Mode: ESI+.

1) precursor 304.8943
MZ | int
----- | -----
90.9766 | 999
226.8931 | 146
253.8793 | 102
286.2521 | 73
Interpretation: Reads as inorganic or metal-containing ion. RT 236 s.

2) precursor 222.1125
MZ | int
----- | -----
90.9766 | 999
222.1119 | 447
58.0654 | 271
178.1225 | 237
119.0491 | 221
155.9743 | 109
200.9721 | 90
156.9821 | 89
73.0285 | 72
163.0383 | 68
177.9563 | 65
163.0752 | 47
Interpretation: Tentative composition C12H16NO3+. RT 192 s.

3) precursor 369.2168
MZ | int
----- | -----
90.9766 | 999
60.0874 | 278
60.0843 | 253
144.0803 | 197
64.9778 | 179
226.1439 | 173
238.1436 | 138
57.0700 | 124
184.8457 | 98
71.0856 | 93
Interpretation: By mass alone: 144.0803 C10H10N+, 71.0856 C5H11+, 57.0700 C4H9+. Formula: undetermined. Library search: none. RT 236 s.

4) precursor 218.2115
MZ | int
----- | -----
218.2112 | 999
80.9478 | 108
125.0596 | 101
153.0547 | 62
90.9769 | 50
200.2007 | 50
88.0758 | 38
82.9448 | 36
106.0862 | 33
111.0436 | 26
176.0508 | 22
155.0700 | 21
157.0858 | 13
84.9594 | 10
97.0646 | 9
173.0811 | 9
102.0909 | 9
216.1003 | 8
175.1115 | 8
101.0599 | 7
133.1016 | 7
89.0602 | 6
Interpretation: Tentative composition C12H28NO2+. RT 214 s.

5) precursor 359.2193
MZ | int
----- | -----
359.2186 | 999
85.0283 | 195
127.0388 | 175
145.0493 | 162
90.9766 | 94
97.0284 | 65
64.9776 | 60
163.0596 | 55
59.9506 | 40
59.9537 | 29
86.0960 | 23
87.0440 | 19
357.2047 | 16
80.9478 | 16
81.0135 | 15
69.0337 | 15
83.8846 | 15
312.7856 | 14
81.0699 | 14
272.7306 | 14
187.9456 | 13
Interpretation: By mass alone: 97.0284 C5H5O2+, 87.0440 C4H7O2+, 86.0960 C5H12N+, 85.0283 C4H5O2+, 81.0699 C6H9+, 69.0337 C4H5O+. Formula: undetermined. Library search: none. RT 242 s.

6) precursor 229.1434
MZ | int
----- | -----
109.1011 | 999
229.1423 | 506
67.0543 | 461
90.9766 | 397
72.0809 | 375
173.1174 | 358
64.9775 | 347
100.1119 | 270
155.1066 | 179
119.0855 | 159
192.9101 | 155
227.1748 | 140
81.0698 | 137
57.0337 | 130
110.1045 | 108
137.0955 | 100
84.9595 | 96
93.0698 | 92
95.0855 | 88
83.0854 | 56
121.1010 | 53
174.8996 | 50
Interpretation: Likely formula C12H20O4 ([M+H]+, ion C12H21O4+). RT 209 s.
Peak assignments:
  m/z 229.1423 C12H21O4+ (precursor)
  m/z 173.1174 C9H17O3+ loss of C3H4O
  m/z 155.1066 C9H15O2+ loss of C3H6O2
  m/z 137.0955 C9H13O+ loss of C3H8O3
  m/z 121.1010 C9H13+
  m/z 119.0855 C9H11+
  m/z 109.1011 C8H13+
  m/z 95.0855 C7H11+
  m/z 93.0698 C7H9+
  m/z 83.0854 C6H11+
  m/z 81.0698 C6H9+
  m/z 67.0543 C5H7+
  m/z 57.0337 C3H5O+

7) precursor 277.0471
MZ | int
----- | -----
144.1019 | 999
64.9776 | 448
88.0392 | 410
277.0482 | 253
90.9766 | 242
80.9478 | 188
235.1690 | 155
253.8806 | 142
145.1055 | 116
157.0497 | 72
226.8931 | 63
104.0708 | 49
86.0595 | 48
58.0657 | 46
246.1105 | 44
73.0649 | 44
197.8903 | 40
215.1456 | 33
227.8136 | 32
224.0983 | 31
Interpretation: By mass alone: 88.0392 C3H6NO2+. Formula: undetermined. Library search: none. RT 220 s.

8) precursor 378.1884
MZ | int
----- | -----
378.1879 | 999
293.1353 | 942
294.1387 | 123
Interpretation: Tentative composition C18H29NNaO6+. This ion alone may not settle the call. RT 203 s.
Peak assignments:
  m/z 378.1879 C18H29NNaO6+ (precursor)
  m/z 293.1353 C14H22NaO5+ loss of C4H7NO

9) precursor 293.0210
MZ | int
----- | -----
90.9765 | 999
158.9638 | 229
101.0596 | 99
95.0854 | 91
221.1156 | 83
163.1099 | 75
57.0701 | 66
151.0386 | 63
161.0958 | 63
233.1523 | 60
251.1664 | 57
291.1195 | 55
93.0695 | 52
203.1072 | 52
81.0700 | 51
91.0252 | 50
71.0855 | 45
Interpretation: By mass alone: 81.0700 C6H9+, 57.0701 C4H9+. Formula: undetermined. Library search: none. RT 222 s.

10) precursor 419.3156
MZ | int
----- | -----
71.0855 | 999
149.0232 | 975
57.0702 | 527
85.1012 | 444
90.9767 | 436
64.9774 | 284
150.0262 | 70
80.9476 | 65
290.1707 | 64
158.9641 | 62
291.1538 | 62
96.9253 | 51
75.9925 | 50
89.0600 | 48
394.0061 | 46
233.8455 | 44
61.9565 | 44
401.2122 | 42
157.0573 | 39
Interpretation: Tentative composition C26H43O4+. This spectrum alone may not be enough to confirm it. RT 214 s.
Peak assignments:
  m/z 149.0232 C8H5O3+
  m/z 85.1012 C6H13+
  m/z 71.0855 C5H11+
  m/z 57.0702 C4H9+

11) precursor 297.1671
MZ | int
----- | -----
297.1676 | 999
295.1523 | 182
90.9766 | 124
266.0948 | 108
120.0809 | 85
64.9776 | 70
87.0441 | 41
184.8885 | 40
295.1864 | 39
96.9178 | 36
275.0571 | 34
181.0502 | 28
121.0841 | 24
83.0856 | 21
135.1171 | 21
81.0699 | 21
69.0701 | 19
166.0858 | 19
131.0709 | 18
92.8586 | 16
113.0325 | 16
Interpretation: By mass alone: 135.1171 C10H15+, 131.0709 C6H11O3+, 120.0809 C8H10N+, 87.0441 C4H7O2+, 83.0856 C6H11+, 81.0699 C6H9+, 69.0701 C5H9+. Possible markers: 120.0809 (phenylalanine immonium). Formula: undetermined. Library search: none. RT 231 s.

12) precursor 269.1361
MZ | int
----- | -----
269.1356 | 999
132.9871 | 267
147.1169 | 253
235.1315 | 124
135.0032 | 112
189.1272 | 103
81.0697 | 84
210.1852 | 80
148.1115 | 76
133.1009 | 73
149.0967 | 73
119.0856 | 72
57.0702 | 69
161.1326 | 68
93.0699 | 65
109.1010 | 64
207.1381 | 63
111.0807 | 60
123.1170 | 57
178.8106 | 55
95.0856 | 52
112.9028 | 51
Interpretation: Tentative composition C12H22NaO5+. This spectrum alone may not be enough to confirm it. RT 219 s.

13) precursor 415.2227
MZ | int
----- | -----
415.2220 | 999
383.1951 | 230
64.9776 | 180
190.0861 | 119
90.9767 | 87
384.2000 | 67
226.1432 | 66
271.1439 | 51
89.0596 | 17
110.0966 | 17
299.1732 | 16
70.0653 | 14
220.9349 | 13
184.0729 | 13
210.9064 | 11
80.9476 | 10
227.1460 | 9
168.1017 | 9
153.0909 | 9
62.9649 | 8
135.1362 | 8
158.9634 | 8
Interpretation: Tentative composition C23H31N2O5+. RT 222 s.
Chance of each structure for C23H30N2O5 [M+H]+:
  CCC1CN2CCC3(C(=O)Nc4cccc(OC)c43)C2CC1C(=COC)C(=O)OC, p=0.13
  none of these, p=0.87
Peak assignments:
  m/z 415.2220 C23H31N2O5+ (precursor)
  m/z 383.1951 C22H27N2O4+ loss of CH4O
  m/z 271.1439 C16H19N2O2+
  m/z 226.1432 C12H20NO3+
  m/z 190.0861 C11H12NO2+
  m/z 110.0966 C7H12N+
  m/z 70.0653 C4H8N+

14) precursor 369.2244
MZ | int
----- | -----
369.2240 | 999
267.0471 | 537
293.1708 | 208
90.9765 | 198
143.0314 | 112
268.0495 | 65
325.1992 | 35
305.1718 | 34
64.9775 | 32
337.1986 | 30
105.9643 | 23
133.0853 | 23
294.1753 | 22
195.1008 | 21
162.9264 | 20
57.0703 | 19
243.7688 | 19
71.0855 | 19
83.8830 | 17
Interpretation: Tentative composition C18H34NaO6+. RT 214 s.

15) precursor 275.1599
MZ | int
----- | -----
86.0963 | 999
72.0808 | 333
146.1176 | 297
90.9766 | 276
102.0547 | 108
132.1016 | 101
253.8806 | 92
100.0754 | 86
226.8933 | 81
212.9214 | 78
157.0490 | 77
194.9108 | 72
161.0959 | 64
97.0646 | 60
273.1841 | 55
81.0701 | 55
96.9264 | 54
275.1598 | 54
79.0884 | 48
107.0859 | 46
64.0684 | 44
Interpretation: Tentative composition C12H23N2O5+. Class: Carboxylic acids and derivatives. RT 233 s.
Peak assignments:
  m/z 275.1598 C12H23N2O5+ (precursor)
  m/z 161.0959 C11H13O+
  m/z 157.0490 C7H9O4+
  m/z 146.1176 C7H16NO2+
  m/z 132.1016 C6H14NO2+
  m/z 107.0859 C8H11+
  m/z 102.0547 C4H8NO2+
  m/z 100.0754 C5H10NO+
  m/z 97.0646 C6H9O+
  m/z 86.0963 C5H12N+
  m/z 81.0701 C6H9+
  m/z 72.0808 C4H10N+

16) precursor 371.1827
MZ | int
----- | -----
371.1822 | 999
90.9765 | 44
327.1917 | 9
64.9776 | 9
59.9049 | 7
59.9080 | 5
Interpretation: Composition C20H28NaO5+; not identified further. This ion alone may not settle the call. RT 200 s.

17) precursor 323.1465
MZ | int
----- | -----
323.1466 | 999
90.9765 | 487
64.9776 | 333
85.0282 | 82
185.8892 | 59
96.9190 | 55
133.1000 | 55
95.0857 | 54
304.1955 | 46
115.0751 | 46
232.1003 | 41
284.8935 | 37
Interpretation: Tentative composition C15H24NaO6+. This ion alone may not settle the call. RT 228 s.

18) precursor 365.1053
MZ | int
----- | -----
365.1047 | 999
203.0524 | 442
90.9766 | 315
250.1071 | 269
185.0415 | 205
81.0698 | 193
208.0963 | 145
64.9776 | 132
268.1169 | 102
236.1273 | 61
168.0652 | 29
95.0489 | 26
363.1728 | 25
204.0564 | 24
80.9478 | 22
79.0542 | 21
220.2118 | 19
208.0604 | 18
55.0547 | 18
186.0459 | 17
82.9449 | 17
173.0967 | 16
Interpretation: Likely formula C12H22O11 ([M+Na]+, ion C12H22NaO11+). RT 233 s.

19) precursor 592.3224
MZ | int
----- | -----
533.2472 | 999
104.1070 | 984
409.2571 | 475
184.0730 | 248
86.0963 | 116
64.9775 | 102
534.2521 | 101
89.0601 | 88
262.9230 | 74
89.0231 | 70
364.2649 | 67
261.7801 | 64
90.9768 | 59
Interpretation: Mass differences fit C3H9N to 533.2472. By mass alone: 104.1070 C5H14NO+, 89.0601 C4H9O2+, 89.0231 C3H5O3+, 86.0963 C5H12N+. Possible markers: 104.1070 (choline). Candidate ion formulas, none certain: C30H46N3O9+ (score 0.16, explains 76%). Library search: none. RT 222 s.

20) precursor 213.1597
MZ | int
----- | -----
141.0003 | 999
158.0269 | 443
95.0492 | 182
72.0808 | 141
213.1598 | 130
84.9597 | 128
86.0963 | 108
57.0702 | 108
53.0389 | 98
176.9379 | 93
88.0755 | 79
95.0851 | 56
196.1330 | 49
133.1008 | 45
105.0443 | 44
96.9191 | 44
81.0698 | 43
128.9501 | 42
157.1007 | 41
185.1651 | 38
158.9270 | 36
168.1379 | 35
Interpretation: Tentative composition C11H21N2O2+. Much of the strong signal is not assigned to this ion. RT 195 s.

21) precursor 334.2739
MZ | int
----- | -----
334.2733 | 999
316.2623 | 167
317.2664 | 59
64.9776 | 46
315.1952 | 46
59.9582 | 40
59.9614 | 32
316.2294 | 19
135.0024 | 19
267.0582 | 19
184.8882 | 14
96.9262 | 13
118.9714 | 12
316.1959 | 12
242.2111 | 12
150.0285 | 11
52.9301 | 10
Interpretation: Composition C21H36NO2+; not identified further. RT 222 s.

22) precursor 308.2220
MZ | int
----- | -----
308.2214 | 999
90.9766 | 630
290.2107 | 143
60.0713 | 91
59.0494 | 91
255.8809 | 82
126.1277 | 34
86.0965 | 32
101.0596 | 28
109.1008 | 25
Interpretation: Tentative composition C18H30NO3+. RT 234 s.

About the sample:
Organisms in the study include: Aspergillus, Cladosporium
MS platform: Q Exactive Plus
Preparation in this study: Fungal cultures extracted with chloroform:methanol; LC-MS/MS on a Q Exactive Plus.
Extract: chloroform:methanol
Method: Q Exactive Plus
Project: Molecular Networking of coculture Aspergillus spp. NCA257, NCA276 and Cladosporium sp. NCA273
